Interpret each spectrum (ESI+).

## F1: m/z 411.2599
153.103 3
183.113 72 C9H15N2O2+
184.116 8
208.108 3
213.124 4 C10H17N2O3+
225.135 10 C10H17N4O2+
226.119 61 C10H16N3O3+
227.122 7
236.104 11 C11H14N3O3+
253.130 19 C11H17N4O3+
268.130 100 C12H18N3O4+
269.133 14
Call: Likely formula C20H34N4O5 ([M+H]+, ion C20H35N4O5+). Retention time: 12.4 min.

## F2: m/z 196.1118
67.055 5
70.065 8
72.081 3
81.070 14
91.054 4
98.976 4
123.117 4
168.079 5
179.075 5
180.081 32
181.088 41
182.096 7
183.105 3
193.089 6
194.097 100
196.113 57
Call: Ion formula C14H14N+; adduct and structure open. Retention time: 12.4 min.

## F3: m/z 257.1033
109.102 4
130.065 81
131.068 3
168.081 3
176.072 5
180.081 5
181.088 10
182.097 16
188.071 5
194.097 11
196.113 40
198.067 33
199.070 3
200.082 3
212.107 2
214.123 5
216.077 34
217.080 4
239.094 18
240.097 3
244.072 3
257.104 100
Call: Mass differences fit H2O to 239.094. Fragments with one fitting formula: 130.065 C9H8N+. Possible markers: 130.065 (indole methylene). No formula scored well. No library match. Retention time: 12.6 min.

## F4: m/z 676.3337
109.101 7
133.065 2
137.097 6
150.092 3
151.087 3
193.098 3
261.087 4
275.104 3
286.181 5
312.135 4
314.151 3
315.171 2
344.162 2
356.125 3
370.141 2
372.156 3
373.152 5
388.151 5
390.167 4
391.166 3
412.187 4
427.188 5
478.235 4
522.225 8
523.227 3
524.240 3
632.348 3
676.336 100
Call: Fragments with one fitting formula: 151.087 C8H11N2O+, 150.092 C9H12NO+, 137.097 C9H13O+, 109.101 C8H13+. No formula scored well. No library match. Retention time: 12.7 min.

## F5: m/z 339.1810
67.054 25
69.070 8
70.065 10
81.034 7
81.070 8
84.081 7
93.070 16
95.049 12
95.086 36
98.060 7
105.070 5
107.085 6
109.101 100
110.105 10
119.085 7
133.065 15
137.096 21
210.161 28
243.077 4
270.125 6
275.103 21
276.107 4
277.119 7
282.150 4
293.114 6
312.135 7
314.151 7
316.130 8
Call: Fragments with one fitting formula: 137.096 C9H13O+, 119.085 C9H11+, 109.101 C8H13+, 107.085 C8H11+, 105.070 C8H9+, 98.060 C5H8NO+, 95.086 C7H11+, 95.049 C6H7O+, 93.070 C7H9+, 84.081 C5H10N+, 81.070 C6H9+, 81.034 C5H5O+, 70.065 C4H8N+, 69.070 C5H9+, 67.054 C5H7+. Formula candidates: C19H23N4O2+ 0.30. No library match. Retention time: 12.8 min.

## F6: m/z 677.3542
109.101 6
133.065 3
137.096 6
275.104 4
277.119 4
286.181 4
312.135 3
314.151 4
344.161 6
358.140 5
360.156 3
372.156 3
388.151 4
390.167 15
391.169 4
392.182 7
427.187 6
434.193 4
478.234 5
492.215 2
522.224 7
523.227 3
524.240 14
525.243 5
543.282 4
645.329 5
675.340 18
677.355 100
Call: Mass differences fit CH4O to 645.329. Fragments with one fitting formula: 137.096 C9H13O+, 109.101 C8H13+. Formula candidates: C37H49N4O8+ 0.39. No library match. Retention time: 12.8 min.

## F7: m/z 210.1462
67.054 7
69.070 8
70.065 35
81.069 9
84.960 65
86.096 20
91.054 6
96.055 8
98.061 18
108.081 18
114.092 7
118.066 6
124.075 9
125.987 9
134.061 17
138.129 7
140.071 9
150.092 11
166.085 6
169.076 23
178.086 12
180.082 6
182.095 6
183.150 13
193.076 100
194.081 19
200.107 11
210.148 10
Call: Ion formula C10H21NNaO2+; adduct and structure open. Another ion of the same compound would help confirm this. Much of the strong signal is not assigned to this ion. Retention time: 12.9 min.

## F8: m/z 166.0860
84.960 11
105.070 8 C8H9+ loss of CH3NO2
107.073 3
134.060 14 C8H8NO+ loss of CH4O
150.055 18 C8H8NO2+ loss of CH4
151.063 100 C8H9NO2+•
152.066 10
166.087 11 precursor
Call: [M+H]+ of C9H11NO2, probably 4-(Dimethylamino)benzoic acid, CN(C)c1ccc(C(=O)O)cc1. Retention time: 13.0 min.
Chance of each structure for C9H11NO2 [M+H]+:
  4-(Dimethylamino)benzoic acid, CN(C)c1ccc(C(=O)O)cc1 0.78
  other 0.22

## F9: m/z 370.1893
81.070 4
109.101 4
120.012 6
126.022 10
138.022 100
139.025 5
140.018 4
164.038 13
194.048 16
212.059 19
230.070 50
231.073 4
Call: Formula candidates: C15H32NO7S+ 0.34. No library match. Retention time: 13.0 min.

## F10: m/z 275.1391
69.070 16 C5H9+
146.060 7 C9H8NO+
158.060 10 C10H8NO+
189.066 11 C10H9N2O2+ loss of C5H10O
198.092 7 C13H12NO+ loss of C2H7NO2
199.098 3
200.107 89 C13H14NO+ loss of C2H5NO2
201.066 9 C11H9N2O2+ loss of C4H10O
201.111 12
214.123 100 C14H16NO+ loss of CH3NO2
215.127 16
230.118 3
Call: Likely formula C15H18N2O3 ([M+H]+, ion C15H19N2O3+). Likely class: Indoles and derivatives. Retention time: 13.0 min.
Chance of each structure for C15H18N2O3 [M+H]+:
  C=CCn1c(C)c(CC(=O)NO)c2cc(OC)ccc21 0.38
  other 0.62

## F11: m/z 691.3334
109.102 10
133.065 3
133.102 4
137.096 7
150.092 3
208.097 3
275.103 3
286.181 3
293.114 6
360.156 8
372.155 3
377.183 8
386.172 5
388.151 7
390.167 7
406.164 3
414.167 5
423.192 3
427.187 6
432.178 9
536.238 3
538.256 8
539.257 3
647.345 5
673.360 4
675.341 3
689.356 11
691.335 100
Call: Mass differences fit CO2 to 647.345. Fragments with one fitting formula: 150.092 C9H12NO+, 137.096 C9H13O+, 133.102 C10H13+, 109.102 C8H13+. No formula scored well. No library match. Retention time: 13.0 min.

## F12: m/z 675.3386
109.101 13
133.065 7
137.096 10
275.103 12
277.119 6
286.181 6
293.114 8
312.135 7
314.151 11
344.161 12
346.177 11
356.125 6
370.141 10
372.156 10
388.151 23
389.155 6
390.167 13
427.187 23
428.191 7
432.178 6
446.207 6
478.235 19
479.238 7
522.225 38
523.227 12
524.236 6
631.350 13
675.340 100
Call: Mass differences fit CO2 to 631.350. Fragments with one fitting formula: 137.096 C9H13O+, 109.101 C8H13+. Formula candidates: C37H47N4O8+ 0.09. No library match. Retention time: 13.2 min.

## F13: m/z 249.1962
81.070 4
104.017 4
106.065 6 C7H8N+
108.069 4
123.092 100 C7H11N2+
124.076 10 C7H10NO+
124.094 6
144.044 11
210.147 6
249.197 12 precursor
Call: Likely formula C15H24N2O ([M+H]+, ion C15H25N2O+). Retention time: 13.2 min.

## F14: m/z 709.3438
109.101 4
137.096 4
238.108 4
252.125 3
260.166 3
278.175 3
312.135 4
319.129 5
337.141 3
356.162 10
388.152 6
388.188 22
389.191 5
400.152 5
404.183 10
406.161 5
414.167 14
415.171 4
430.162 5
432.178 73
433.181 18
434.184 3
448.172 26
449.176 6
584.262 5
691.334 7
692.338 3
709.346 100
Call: Fragments with one fitting formula: 137.096 C9H13O+, 109.101 C8H13+. Formula candidates: C37H49N4O10+ 0.13. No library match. Retention time: 13.2 min.

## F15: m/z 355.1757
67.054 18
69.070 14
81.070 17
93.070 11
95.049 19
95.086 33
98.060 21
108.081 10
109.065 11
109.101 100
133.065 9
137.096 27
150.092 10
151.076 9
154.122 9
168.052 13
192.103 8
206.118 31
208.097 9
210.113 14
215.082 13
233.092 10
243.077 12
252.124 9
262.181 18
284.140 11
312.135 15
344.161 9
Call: Formula candidates: C19H23N4O3+ 0.60. Top candidate: [M+H]+ of C19H22N4O3. Under C19H23N4O3+: fragments: 312.135 C17H18N3O3+, 284.140 C16H18N3O2+, 243.077 C13H11N2O3+, 233.092 C12H13N2O3+, 215.082 C12H11N2O2+, 210.113 C11H16NO3+, 208.097 C11H14NO3+, 206.118 C12H16NO2+, 192.103 C11H14NO2+, 154.122 C9H16NO+, 151.076 C9H11O2+, 150.092 C9H12NO+, 137.096 C9H13O+, 133.065 C9H9O+, 109.101 C8H13+, 109.065 C7H9O+, 108.081 C7H10N+, 98.060 C5H8NO+, 95.086 C7H11+, 95.049 C6H7O+, 93.070 C7H9+, 81.070 C6H9+, 69.070 C5H9+, 67.054 C5H7+. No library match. Retention time: 13.3 min.

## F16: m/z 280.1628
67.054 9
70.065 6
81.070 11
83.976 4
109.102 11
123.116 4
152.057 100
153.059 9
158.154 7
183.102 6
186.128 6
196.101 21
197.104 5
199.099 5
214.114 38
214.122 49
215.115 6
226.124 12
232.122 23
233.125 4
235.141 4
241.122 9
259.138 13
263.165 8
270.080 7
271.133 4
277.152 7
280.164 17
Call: Fragments with one fitting formula: 109.102 C8H13+, 81.070 C6H9+, 70.065 C4H8N+, 67.054 C5H7+. No formula scored well. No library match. Retention time: 13.3 min.

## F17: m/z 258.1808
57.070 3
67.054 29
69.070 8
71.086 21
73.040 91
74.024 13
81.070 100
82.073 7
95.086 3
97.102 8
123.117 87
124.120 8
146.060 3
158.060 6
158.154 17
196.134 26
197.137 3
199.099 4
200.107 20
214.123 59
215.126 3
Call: Fragments with one fitting formula: 158.154 C9H20NO+, 123.117 C9H15+, 97.102 C7H13+, 81.070 C6H9+, 74.024 C2H4NO2+, 73.040 C2H5N2O+, 71.086 C5H11+, 69.070 C5H9+, 67.054 C5H7+. Formula candidates: C12H24N3O3+ 0.33. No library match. Retention time: 13.3 min.

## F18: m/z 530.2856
70.065 5 C4H8N+
109.101 24 C8H13+
131.086 4
135.081 9 C9H11O+
137.096 11 C9H13O+
154.123 4
165.066 3
198.091 4
207.077 7 C10H11N2O3+
226.087 13 C14H12NO2+
244.098 35 C14H14NO3+
245.100 5
253.082 7 C11H13N2O5+
261.124 5 C14H17N2O3+
262.108 6 C14H16NO4+
283.145 7 C17H19N2O2+
295.145 92 C18H19N2O2+
296.148 19
312.172 7 C18H22N3O2+
313.155 100 C18H21N2O3+
314.159 20
329.151 3
341.150 58 C19H21N2O4+
342.153 13
358.177 8 C19H24N3O4+
359.161 24 C19H23N2O5+
360.164 6
512.275 4 C28H38N3O6+ loss of H2O
Call: Tentatively CC1=CC(O)CC(O)Cc2nc(co2)C(=O)N2CCCC2C(=O)OC(C(C)C)C(C)C=CC(=O)NCC=C1 (C28H39N3O7, [M+H]+). Likely class: Macrolide lactams. Retention time: 13.5 min.
Chance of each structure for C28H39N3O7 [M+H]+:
  CC1=CC(O)CC(O)Cc2nc(co2)C(=O)N2CCCC2C(=O)OC(C(C)C)C(C)C=CC(=O)NCC=C1 0.65
  CC1=CC(O)CC(CO)c2nc(co2)C(=O)N2CCCC2C(=O)OC(C(C)C)C(C)C=CC(=O)NCC=C1 0.03
  other 0.32

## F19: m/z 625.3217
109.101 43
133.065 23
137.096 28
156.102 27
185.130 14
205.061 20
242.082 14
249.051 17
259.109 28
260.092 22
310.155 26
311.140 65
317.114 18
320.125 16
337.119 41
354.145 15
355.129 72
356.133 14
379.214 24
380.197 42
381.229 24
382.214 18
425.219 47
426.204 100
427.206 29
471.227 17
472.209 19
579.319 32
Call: Mass differences fit CH2O2 to 579.319. Fragments with one fitting formula: 156.102 C8H14NO2+, 137.096 C9H13O+, 109.101 C8H13+. Formula candidates: C33H45N4O8+ 0.15. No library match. Retention time: 13.5 min.

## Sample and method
Organism: Streptomyces
Mass spectrometer: maXis
Preparation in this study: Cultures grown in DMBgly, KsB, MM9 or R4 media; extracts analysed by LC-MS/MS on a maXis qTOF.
Run details: medium: R4; strain: SW4
Title: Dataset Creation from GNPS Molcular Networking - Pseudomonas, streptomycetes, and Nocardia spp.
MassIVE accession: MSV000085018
